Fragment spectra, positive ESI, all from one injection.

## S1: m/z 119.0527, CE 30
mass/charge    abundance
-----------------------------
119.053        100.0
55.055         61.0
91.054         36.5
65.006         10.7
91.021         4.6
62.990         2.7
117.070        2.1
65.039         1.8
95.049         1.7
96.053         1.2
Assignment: Likely formula C5H10OS ([M+H]+, ion C5H11OS+). Retention 3.3 min.
Annotated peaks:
- m/z 55.055 C4H7+ (loss of CH4OS)
- m/z 62.990 CH3OS+ (loss of C4H8)
- m/z 65.006 CH5OS+ (loss of C4H6)
- m/z 91.021 C3H7OS+ (loss of C2H4)
- m/z 119.053 precursor

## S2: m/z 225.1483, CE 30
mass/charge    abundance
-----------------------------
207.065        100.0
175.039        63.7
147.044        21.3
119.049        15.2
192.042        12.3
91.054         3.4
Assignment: Ion formula C13H21O3+; adduct and structure open. A better scan would help confirm this. Some main peaks are unassigned, so the spectrum may be mixed. The spectrum may be mixed. Retention 3.3 min.

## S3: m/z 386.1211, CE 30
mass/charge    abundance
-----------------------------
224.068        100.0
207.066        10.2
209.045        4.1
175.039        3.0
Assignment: Neutral losses: C6H10O5 to 224.068. Candidate ion formulas, none certain: C13H25NO10P+ (100% of fragment height); C18H21NNaO7+ (100% of fragment height). If C13H25NO10P+: peaks explained: 224.068 C7H15NO5P+, 209.045 C10H9O5+, 207.066 C11H11O4+. Retention 3.3 min.

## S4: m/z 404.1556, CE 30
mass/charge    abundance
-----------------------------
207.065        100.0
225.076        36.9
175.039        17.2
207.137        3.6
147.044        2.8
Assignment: Tentatively Sinapic acid O-glucoside, COc1cc(C=CC(=O)O)cc(OC)c1OC1OC(CO)C(O)C(O)C1O or a related isomer (C17H22O10, [M+NH4]+). Likely class: Organooxygen compounds. Retention 3.3 min.
Possible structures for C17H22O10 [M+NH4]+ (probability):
- 38% Sinapic acid O-glucoside, COc1cc(C=CC(=O)O)cc(OC)c1OC1OC(CO)C(O)C(O)C1O
- 38% Sinapoylhexoside, COc1cc(C=CC(=O)OC2OC(CO)C(O)C(O)C2O)cc(OC)c1O
- 24% not listed
Annotated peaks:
- m/z 175.039 C10H7O3+
- m/z 207.065 C11H11O4+
- m/z 225.076 C11H13O5+

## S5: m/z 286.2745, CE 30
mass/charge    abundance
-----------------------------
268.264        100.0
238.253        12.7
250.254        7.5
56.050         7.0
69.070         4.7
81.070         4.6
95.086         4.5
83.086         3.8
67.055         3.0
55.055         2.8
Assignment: Likely formula C17H35NO2 ([M+H]+, ion C17H36NO2+). Likely class: Organooxygen compounds. Retention 3.3 min.
Annotated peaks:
- m/z 56.050 C3H6N+
- m/z 69.070 C5H9+
- m/z 81.070 C6H9+
- m/z 95.086 C7H11+
- m/z 238.253 C16H32N+ (loss of CH4O2)
- m/z 250.254 C17H32N+ (loss of 2 H2O)
- m/z 268.264 C17H34NO+ (loss of H2O)

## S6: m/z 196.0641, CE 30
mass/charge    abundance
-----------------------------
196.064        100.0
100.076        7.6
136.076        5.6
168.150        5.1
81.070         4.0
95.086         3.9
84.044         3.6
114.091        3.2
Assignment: Likely MES, O=S(=O)(O)CCN1CCOCC1 (C6H13NO4S, [M+H]+). The spectrum may be mixed. Retention 3.3 min.
Possible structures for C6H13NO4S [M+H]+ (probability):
- 71% MES, O=S(=O)(O)CCN1CCOCC1
- 29% not listed
Annotated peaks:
- m/z 81.070 C6H9+
- m/z 84.044 C4H6NO+
- m/z 100.076 C5H10NO+ methylene-morpholinium
- m/z 114.091 C6H12NO+ (loss of H2O3S)
- m/z 196.064 precursor

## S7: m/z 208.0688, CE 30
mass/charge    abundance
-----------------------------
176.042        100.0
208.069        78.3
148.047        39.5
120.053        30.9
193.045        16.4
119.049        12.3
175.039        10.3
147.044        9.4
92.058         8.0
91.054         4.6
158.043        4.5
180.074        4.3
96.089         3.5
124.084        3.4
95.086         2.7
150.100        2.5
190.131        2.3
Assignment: Ion formula C11H11O4+; adduct and structure open. The selected precursor is its M+1 isotope peak. Retention 3.3 min.

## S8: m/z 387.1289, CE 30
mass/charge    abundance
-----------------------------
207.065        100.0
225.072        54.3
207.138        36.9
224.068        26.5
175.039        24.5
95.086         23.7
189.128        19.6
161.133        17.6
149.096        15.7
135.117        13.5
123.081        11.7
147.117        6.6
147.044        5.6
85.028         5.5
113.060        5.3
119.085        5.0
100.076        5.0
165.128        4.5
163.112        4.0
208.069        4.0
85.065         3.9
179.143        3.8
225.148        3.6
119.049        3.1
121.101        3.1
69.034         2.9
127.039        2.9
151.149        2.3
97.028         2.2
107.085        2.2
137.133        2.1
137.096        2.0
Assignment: Tentatively Sinapoylhexoside, COc1cc(C=CC(=O)OC2OC(CO)C(O)C(O)C2O)cc(OC)c1O or a related isomer (C17H22O10, [M+H]+). Retention 3.3 min.
Possible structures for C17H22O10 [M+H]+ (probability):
- 25% Sinapoylhexoside, COc1cc(C=CC(=O)OC2OC(CO)C(O)C(O)C2O)cc(OC)c1O
- 5% Sinapic acid O-glucoside, COc1cc(C=CC(=O)O)cc(OC)c1OC1OC(CO)C(O)C(O)C1O
- 70% not listed
Annotated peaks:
- m/z 85.028 C4H5O2+
- m/z 95.086 C7H11+
- m/z 113.060 C6H9O2+
- m/z 119.085 C9H11+
- m/z 123.081 C8H11O+
- m/z 135.117 C10H15+
- m/z 147.044 C9H7O2+
- m/z 147.117 C11H15+
- m/z 149.096 C10H13O+
- m/z 161.133 C12H17+
- m/z 163.112 C11H15O+
- m/z 165.128 C11H17O+
- m/z 175.039 C10H7O3+
- m/z 189.128 C13H17O+
- m/z 207.065 C11H11O4+
- m/z 207.138 C13H19O2+
- m/z 224.068 C11H12O5+•

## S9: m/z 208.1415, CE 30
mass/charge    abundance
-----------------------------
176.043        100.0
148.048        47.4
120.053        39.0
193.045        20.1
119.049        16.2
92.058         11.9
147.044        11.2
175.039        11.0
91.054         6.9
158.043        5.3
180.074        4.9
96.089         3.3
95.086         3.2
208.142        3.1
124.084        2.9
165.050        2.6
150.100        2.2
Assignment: Ion formula probably C13H19O2+. The selected precursor is its M+1 isotope peak. The spectrum may be mixed. Retention 3.3 min.

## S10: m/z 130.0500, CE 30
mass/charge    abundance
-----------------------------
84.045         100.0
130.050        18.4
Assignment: Ion formula C5H8NO3+; adduct and structure open. A better scan would help confirm this. Retention 3.3 min.
Possible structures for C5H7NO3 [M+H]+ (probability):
- 27% Pyroglutamic acid, O=C1CCC(C(=O)O)N1
- 4% 2-methylidene-1,3-oxazolidine-4-carboxylic acid, C=C1NC(C(=O)O)CO1
- 3% 6-oxa-1-azabicyclo[3.1.0]hexane-2-carboxylic acid, O=C(O)C1CCC2ON21
- 66% not listed
Annotated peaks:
- m/z 84.045 C4H6NO+ (loss of CH2O2)
- m/z 130.050 precursor

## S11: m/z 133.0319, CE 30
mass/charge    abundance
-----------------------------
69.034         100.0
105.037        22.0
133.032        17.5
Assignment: Ion formula probably C5H9O2S+. Retention 3.3 min.
Possible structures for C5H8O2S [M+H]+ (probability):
- 37% methylsulfanyl 2-methylprop-2-enoate, C=C(C)C(=O)OSC
- 63% not listed
Annotated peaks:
- m/z 69.034 C4H5O+ (loss of CH4OS)
- m/z 105.037 C4H9OS+ (loss of CO)
- m/z 133.032 precursor

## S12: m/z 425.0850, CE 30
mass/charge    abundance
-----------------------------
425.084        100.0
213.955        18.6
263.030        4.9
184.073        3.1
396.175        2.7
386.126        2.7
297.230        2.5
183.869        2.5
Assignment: Ion formula C17H22KO10+; adduct and structure open. This ion alone may not settle the call. Retention 3.3 min.

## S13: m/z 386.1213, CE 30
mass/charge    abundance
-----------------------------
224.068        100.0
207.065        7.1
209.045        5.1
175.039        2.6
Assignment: Neutral losses: C6H10O5 to 224.068. Candidate ion formulas, none certain: C18H21NNaO7+ (100% of fragment height); C13H25NO10P+ (100% of fragment height). Top candidate: [M+Na]+ of C18H21NO7. If C18H21NNaO7+: assigned ions: 224.068 C12H11NNaO2+, 209.045 C10H9O5+, 207.065 C11H11O4+. Retention 3.3 min.

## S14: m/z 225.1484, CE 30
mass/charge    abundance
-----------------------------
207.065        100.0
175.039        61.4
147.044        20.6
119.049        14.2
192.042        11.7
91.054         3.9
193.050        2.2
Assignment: Ion formula C13H21O3+; adduct and structure open. A better scan would help confirm this. Some main peaks are unassigned, so the spectrum may be mixed. The spectrum may be mixed. Retention 3.4 min.

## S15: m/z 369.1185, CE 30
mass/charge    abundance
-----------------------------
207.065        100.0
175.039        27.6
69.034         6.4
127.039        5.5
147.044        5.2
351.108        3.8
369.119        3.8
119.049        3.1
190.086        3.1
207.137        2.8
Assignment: Tentatively Sinapoylhexoside, COc1cc(C=CC(=O)OC2OC(CO)C(O)C(O)C2O)cc(OC)c1O or a related isomer (C17H22O10, [M+H-H2O]+). Likely class: Cinnamic acids and derivatives. Retention 3.4 min.
Possible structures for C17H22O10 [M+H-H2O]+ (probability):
- 28% Sinapoylhexoside, COc1cc(C=CC(=O)OC2OC(CO)C(O)C(O)C2O)cc(OC)c1O
- 7% COc1cc(C=CC(=O)OC(C=O)C(O)C(O)C(O)CO)cc(OC)c1O
- 3% COc1cc(C=CC(=O)OC2C(O)OC(CO)C(O)C2O)cc(OC)c1O (in silico)
- 62% not listed
Annotated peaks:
- m/z 69.034 C4H5O+
- m/z 127.039 C6H7O3+
- m/z 147.044 C9H7O2+
- m/z 175.039 C10H7O3+
- m/z 207.065 C11H11O4+
- m/z 369.119 precursor

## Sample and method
Species: Arabidopsis thaliana
Acquired on: Thermo Q Exactive HF hybrid Orbitrap
Sample: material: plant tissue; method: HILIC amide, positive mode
Data set: Arabidopsis Nit1 knockout metabolomics
